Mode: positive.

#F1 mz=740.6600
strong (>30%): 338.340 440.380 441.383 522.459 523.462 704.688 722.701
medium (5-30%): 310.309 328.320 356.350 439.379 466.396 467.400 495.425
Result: No formula scored well. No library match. Eluted at 26.0 min.

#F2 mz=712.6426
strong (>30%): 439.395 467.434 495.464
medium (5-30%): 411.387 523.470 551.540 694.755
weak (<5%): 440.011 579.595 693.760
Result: Ion formula C43H86NO6+; adduct and structure open. Likely class: Glycerolipids. Eluted at 26.1 min.

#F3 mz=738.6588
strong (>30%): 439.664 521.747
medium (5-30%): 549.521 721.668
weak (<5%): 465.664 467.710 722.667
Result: Ion formula C45H88NO6+; adduct and structure open. This scan alone may not settle the call. Some main peaks are unassigned, so the spectrum may be mixed. Eluted at 25.9 min.

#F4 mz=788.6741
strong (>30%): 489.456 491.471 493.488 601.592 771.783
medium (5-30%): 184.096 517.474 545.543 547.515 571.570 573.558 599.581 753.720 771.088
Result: Peaks explained: 601.592 C41H77O2+, 573.558 C39H73O2+, 184.096 C9H14NO3+. Ion formula probably C49H90NO6+. Eluted at 25.8 min.

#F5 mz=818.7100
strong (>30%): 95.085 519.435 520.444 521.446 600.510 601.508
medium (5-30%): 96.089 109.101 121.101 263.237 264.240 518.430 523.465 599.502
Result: Ion formula probably C51H94NO6+. The selected precursor is its M+2 isotope peak. Eluted at 26.2 min.

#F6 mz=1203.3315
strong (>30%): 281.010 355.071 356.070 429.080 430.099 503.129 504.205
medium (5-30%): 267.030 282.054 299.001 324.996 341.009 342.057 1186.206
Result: Reads as siloxane background ion. This scan alone may not settle the call. Eluted at 25.8 min.

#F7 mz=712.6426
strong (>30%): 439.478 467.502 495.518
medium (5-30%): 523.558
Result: Ion formula probably C43H86NO6+. This scan alone may not settle the call. Eluted at 25.9 min.

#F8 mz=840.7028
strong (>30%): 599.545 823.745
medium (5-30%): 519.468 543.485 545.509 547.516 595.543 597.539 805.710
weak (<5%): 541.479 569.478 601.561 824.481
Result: Ion formula C53H94NO6+; adduct and structure open. This scan alone may not settle the call. Some main peaks are unassigned, so the spectrum may be mixed. Eluted at 26.0 min.

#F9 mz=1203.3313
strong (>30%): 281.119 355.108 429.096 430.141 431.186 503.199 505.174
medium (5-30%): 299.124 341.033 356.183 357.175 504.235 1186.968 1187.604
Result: Reads as siloxane background ion. This scan alone may not settle the call. Eluted at 26.0 min.

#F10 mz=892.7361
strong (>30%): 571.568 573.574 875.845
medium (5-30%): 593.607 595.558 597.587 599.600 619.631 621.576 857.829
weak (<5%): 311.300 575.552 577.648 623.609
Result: Ion formula C57H98NO6+; adduct and structure open. This scan alone may not settle the call. Eluted at 26.2 min.

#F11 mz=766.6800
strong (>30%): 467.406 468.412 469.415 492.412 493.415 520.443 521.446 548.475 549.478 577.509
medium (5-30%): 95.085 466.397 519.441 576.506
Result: Ion formula C47H90NO6+; adduct and structure open. The selected precursor is its M+2 isotope peak. Eluted at 26.1 min.

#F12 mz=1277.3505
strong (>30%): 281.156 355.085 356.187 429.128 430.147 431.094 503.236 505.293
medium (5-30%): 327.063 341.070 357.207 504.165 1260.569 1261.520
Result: Reads as siloxane background ion. This scan alone may not settle the call. Eluted at 26.3 min.

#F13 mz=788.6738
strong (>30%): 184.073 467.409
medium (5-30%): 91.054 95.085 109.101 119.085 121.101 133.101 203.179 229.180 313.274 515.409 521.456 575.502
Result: Small ions: 119.085 C9H11+, 109.101 C8H13+, 95.085 C7H11+. No formula scored well. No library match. Eluted at 26.0 min.

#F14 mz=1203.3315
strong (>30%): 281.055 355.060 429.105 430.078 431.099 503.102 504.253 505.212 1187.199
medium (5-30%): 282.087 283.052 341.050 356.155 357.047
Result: Reads as siloxane background ion. This scan alone may not settle the call. Eluted at 25.8 min.

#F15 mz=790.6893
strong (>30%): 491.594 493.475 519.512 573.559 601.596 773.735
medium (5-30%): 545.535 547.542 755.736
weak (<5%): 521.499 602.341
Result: Ion formula probably C49H92NO6+. This scan alone may not settle the call. Eluted at 26.1 min.

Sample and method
MS platform: LTQ Velos ETD
This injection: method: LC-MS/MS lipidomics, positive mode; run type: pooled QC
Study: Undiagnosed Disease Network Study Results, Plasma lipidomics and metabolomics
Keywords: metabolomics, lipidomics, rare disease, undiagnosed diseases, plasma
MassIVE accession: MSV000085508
